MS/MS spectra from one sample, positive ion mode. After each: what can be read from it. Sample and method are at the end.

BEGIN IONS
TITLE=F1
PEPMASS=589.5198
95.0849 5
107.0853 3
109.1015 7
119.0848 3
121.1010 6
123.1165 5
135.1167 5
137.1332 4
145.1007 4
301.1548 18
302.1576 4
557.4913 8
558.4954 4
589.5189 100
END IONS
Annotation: Tentative composition C38H69O4+. (p = 0.69). It comes off at 10.9 min.
Peak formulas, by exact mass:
589.5189 = precursor
557.4913 = C37H65O3+
145.1007 = C11H13+
137.1332 = C10H17+
135.1167 = C10H15+
123.1165 = C9H15+
121.1010 = C9H13+
119.0848 = C9H11+
109.1015 = C8H13+
107.0853 = C8H11+
95.0849 = C7H11+

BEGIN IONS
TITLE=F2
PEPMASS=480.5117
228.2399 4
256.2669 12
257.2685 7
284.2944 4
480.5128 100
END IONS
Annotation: Ion formula C32H66NO+; adduct and structure open. A better scan would help confirm this. It comes off at 10.9 min.

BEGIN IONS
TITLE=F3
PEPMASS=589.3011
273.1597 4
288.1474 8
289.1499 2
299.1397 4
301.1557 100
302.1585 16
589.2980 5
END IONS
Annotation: Tentatively CCC1=C(C)C(=O)NC1=Cc1[nH]c(Cc2[nH]c(CC3=NC(=O)C(C)=C3CC)c(CCC(=O)O)c2C)c(C)c1CCC(=O)O or a related isomer (C33H40N4O6, [M+H]+). Likely class: Tetrapyrroles and derivatives. (p = 0.51). It comes off at 11.0 min.
Structure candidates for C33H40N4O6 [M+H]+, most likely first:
CCC1=C(C)C(=Cc2[nH]c(Cc3[nH]c(C=C4NC(=O)C(CC)=C4C)c(C)c3CCC(=O)O)c(CCC(=O)O)c2C)NC1=O, p=0.25
CCC1=C(C)C(=Cc2[nH]c(Cc3[nH]c(C=C4NC(=O)C(C)=C4CC)c(C)c3CCC(=O)O)c(CCC(=O)O)c2C)NC1=O, p=0.20
CCC1=C(C)C(=O)N=C1Cc1[nH]c(Cc2[nH]c(CC3=NC(=O)C(C)=C3CC)c(C)c2CCC(=O)O)c(CCC(=O)O)c1C, p=0.06
CCC1=C(C)C(=O)NC1=Cc1[nH]c(Cc2[nH]c(CC3=NC(=O)C(C)=C3CC)c(CCC(=O)O)c2C)c(C)c1CCC(=O)O, p=0.04
none of these, p=0.45
Peak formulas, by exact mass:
589.2980 = precursor
301.1557 = C17H21N2O3+
273.1597 = C16H21N2O2+

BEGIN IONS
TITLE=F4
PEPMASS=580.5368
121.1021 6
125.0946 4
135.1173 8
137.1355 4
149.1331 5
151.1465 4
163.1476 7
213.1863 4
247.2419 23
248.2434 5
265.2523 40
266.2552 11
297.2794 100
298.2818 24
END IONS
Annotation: By mass alone: 163.1476 C12H19+, 149.1331 C11H17+, 135.1173 C10H15+, 121.1021 C9H13+. It comes off at 11.0 min.

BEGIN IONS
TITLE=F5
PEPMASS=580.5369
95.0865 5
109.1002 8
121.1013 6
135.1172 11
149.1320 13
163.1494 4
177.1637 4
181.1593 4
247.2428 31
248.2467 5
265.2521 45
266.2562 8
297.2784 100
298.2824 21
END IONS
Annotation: By mass alone: 149.1320 C11H17+, 135.1172 C10H15+, 121.1013 C9H13+. It comes off at 11.0 min.

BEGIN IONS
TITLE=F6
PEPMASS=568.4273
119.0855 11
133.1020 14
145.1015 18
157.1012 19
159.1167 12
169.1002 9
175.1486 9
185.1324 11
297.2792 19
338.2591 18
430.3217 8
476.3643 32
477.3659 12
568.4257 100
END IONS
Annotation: By mass alone: 159.1167 C12H15+, 157.1012 C12H13+, 145.1015 C11H13+, 133.1020 C10H13+, 119.0855 C9H11+. Candidate ion formulas, none certain: C36H59NO2P+, score 0.10. It comes off at 11.1 min.

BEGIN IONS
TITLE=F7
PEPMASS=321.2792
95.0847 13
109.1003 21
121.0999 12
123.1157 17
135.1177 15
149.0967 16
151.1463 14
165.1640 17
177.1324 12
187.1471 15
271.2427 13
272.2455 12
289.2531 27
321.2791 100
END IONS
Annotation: Ion C21H37O2+, likely [M+H]+ of C21H36O2; structure open. Likely class: Fatty Acyls. (p = 0.93). It comes off at 11.1 min.
Peak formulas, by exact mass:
321.2791 = precursor
289.2531 = C20H33O+
271.2427 = C20H31+
165.1640 = C12H21+
149.0967 = C10H13O+
135.1177 = C10H15+
109.1003 = C8H13+
95.0847 = C7H11+

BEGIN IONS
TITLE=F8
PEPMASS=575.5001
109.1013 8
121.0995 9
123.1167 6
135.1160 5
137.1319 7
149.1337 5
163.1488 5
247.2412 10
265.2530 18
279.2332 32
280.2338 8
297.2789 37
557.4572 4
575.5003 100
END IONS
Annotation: Tentative composition C35H68NaO4+. Likely class: Fatty Acyls. A better scan would help confirm this. (p = 0.73). It comes off at 11.2 min.
Structure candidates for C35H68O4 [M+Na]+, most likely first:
3-hexadecanoyloxypropyl hexadecanoate, CCCCCCCCCCCCCCCC(=O)OCCCOC(=O)CCCCCCCCCCCCCCC, p=0.05
2-hexadecanoyloxypropyl hexadecanoate, CCCCCCCCCCCCCCCC(=O)OCC(C)OC(=O)CCCCCCCCCCCCCCC, p=0.03
methyl 18-hexadecanoyloxyoctadecanoate, CCCCCCCCCCCCCCCC(=O)OCCCCCCCCCCCCCCCCCC(=O)OC, p=0.03
none of these, p=0.89
Peak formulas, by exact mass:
575.5003 = precursor
297.2789 = C19H37O2+
279.2332 = C18H31O2+
265.2530 = C18H33O+
163.1488 = C12H19+
137.1319 = C10H17+
135.1160 = C10H15+
123.1167 = C9H15+
109.1013 = C8H13+

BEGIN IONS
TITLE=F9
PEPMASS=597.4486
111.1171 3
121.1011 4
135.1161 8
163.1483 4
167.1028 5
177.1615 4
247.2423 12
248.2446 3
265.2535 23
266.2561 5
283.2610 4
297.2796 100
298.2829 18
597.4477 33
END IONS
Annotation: Tentative composition C36H62NaO5+. This ion alone may not settle the call. (p = 0.67). It comes off at 11.2 min.
Peak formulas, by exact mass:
597.4477 = precursor
297.2796 = C19H37O2+
265.2535 = C18H33O+
247.2423 = C18H31+
163.1483 = C12H19+
135.1161 = C10H15+

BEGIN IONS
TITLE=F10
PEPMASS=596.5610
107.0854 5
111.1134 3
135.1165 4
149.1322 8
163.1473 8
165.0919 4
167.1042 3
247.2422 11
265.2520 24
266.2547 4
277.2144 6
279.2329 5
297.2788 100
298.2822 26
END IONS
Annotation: Ion C37H74NO4+, likely [M+NH4]+ of C37H70O4; structure open. (p = 0.80). It comes off at 11.3 min.
Peak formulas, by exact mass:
297.2788 = C19H37O2+
279.2329 = C18H31O2+
277.2144 = C18H29O2+
265.2520 = C18H33O+
247.2422 = C18H31+
163.1473 = C12H19+
149.1322 = C11H17+
135.1165 = C10H15+
107.0854 = C8H11+

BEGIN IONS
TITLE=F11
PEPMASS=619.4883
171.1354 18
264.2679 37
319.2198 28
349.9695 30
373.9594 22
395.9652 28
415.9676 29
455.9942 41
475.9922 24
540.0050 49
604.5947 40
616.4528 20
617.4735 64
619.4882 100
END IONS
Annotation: Tentative composition C33H67N2O8+. A better scan would help confirm this. Some main peaks are unassigned, so the spectrum may be mixed. It comes off at 11.4 min.

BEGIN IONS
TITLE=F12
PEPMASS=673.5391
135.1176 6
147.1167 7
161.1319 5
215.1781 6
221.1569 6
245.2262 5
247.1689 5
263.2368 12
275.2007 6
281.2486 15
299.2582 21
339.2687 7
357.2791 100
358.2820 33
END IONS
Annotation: [M+H]+ of C42H72O6; probably CCCCCCCCC=CCCCCCCCC(=O)OC1CCC2(C)C(C1)CC(O)C1C2CC(O)C2(C)C(C(C)CCC(=O)O)CCC12 or a near isomer. Likely class: Steroids and steroid derivatives. (p = 0.78). It comes off at 11.4 min.
Peak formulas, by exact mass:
357.2791 = C24H37O2+
339.2687 = C24H35O+
299.2582 = C18H35O3+
281.2486 = C18H33O2+
275.2007 = C18H27O2+
263.2368 = C18H31O+
247.1689 = C16H23O2+
245.2262 = C18H29+
215.1781 = C16H23+
161.1319 = C12H17+
147.1167 = C11H15+
135.1176 = C10H15+

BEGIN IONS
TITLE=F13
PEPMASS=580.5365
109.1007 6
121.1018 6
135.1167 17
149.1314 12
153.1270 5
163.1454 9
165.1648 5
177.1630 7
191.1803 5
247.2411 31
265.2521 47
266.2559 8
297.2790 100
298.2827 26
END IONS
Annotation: By mass alone: 135.1167 C10H15+, 121.1018 C9H13+, 109.1007 C8H13+. It comes off at 11.4 min.

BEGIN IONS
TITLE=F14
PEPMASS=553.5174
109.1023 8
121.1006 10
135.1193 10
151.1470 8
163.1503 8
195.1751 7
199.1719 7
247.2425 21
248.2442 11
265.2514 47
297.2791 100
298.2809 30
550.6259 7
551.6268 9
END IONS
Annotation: By mass alone: 121.1006 C9H13+. It comes off at 11.4 min.

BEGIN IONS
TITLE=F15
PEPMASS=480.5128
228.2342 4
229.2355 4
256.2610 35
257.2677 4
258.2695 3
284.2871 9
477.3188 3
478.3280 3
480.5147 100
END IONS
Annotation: Ion formula C32H66NO+; adduct and structure open. A better scan would help confirm this. It comes off at 11.4 min.

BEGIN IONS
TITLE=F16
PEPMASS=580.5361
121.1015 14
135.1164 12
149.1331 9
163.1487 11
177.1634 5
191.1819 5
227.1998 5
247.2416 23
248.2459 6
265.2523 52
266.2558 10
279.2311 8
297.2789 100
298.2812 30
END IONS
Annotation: Tentative composition C37H71O4+. The selected precursor is its M+1 isotope peak. (p = 0.60). It comes off at 11.6 min.

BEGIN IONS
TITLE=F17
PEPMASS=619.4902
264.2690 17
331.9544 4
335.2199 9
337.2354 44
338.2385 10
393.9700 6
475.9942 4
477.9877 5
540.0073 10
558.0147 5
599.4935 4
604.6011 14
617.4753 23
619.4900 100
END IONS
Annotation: Tentative composition C33H67N2O8+. A better scan would help confirm this. It comes off at 11.6 min.

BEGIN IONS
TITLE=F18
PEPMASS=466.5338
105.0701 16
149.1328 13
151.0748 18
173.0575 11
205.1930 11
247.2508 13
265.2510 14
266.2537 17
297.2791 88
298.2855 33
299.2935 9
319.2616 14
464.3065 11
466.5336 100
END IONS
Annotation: Tentative composition C32H68N+. A better scan would help confirm this. Some main peaks are unassigned, so the spectrum may be mixed. It comes off at 11.7 min.

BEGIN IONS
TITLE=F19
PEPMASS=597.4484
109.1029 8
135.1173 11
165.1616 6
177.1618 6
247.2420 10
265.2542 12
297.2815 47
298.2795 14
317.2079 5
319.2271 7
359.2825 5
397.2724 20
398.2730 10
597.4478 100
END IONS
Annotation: Tentative composition C36H62NaO5+. A better scan would help confirm this. It comes off at 11.9 min.

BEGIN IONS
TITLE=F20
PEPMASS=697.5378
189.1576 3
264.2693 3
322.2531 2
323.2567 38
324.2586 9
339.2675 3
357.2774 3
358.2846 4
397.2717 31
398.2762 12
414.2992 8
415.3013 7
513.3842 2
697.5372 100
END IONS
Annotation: Tentative composition C42H74NaO6+. (p = 0.54). It comes off at 11.9 min.
Structure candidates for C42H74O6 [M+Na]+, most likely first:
CCCCCCC(O)CCCCCCCCCCC(=O)OC1CCC2(C)C(CCC3C2CC(O)C2(C)C(C(C)CCC(=O)O)CCC32)C1 (in silico), p=0.11
none of these, p=0.89
Peak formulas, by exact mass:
697.5372 = precursor
415.3013 = C21H44NaO6+
397.2717 = C24H38NaO3+

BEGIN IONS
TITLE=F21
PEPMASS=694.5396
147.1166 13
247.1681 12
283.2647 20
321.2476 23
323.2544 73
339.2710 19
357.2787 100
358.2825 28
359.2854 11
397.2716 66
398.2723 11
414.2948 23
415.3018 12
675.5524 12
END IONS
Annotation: Tentative composition C44H72NO5+. A better scan would help confirm this. It comes off at 11.9 min.

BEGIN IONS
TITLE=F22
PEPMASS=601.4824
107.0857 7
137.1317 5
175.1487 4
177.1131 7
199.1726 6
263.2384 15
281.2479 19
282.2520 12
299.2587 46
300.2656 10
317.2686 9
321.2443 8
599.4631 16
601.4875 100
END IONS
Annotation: By mass alone: 137.1317 C10H17+, 107.0857 C8H11+. It comes off at 12.0 min.

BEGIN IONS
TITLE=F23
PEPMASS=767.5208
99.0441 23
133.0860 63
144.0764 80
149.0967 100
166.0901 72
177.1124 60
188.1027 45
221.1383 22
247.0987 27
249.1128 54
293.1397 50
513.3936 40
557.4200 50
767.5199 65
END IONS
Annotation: By mass alone: 149.0967 C10H13O+, 144.0764 C5H10N3O2+. It comes off at 12.2 min.

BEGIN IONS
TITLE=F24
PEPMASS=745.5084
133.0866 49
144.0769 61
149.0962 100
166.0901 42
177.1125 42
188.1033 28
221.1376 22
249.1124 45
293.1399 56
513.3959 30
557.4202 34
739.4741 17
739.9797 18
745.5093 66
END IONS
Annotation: By mass alone: 133.0866 C6H13O3+. It comes off at 12.2 min.

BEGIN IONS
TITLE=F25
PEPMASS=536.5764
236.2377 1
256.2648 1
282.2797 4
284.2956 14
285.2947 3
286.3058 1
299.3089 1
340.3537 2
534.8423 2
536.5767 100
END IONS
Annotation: Tentatively N-octadecyloctadecanamide, CCCCCCCCCCCCCCCCCCNC(=O)CCCCCCCCCCCCCCCCC or a related isomer (C36H73NO, [M+H]+). (p = 0.65). It comes off at 12.2 min.
Structure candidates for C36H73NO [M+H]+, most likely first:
N-octadecyloctadecanamide, CCCCCCCCCCCCCCCCCCNC(=O)CCCCCCCCCCCCCCCCC, p=0.65
16-methyl-N-(16-methylheptadecyl)heptadecanamide, CC(C)CCCCCCCCCCCCCCCNC(=O)CCCCCCCCCCCCCCC(C)C, p=0.04
none of these, p=0.31
Peak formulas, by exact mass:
536.5767 = precursor
284.2956 = C18H38NO+
282.2797 = C18H36NO+
256.2648 = C16H34NO+
236.2377 = C16H30N+

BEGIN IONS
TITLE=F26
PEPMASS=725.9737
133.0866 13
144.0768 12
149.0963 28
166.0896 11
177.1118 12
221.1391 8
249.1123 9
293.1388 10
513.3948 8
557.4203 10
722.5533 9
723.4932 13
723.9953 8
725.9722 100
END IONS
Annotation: By mass alone: 133.0866 C6H13O3+. It comes off at 12.2 min.

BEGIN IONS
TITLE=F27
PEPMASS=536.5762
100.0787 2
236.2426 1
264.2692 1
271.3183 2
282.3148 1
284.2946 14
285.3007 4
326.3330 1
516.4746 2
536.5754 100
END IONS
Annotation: Tentatively N-octadecyloctadecanamide, CCCCCCCCCCCCCCCCCCNC(=O)CCCCCCCCCCCCCCCCC or a related isomer (C36H73NO, [M+H]+). (p = 0.63). It comes off at 12.2 min.
Structure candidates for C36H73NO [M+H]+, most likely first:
N-octadecyloctadecanamide, CCCCCCCCCCCCCCCCCCNC(=O)CCCCCCCCCCCCCCCCC, p=0.63
16-methyl-N-(16-methylheptadecyl)heptadecanamide, CC(C)CCCCCCCCCCCCCCCNC(=O)CCCCCCCCCCCCCCC(C)C, p=0.04
none of these, p=0.33
Peak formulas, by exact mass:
536.5754 = precursor
284.2946 = C18H38NO+
282.3148 = C19H40N+
264.2692 = C18H34N+

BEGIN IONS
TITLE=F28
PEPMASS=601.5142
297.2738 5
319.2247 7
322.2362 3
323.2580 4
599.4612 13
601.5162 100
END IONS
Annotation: Tentative composition C37H70NaO4+. This ion alone may not settle the call. It comes off at 12.2 min.

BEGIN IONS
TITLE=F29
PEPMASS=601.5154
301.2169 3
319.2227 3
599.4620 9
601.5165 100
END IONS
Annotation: Ion formula C37H70NaO4+; adduct and structure open. This ion alone may not settle the call. It comes off at 12.2 min.

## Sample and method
Source: Homo sapiens
MS platform: maXis
Study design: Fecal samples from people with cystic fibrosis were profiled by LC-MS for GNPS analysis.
Material: feces
Clinical group: cystic fibrosis
Data set: CF Fecal study
Tags: cystic fibrosis, fecal
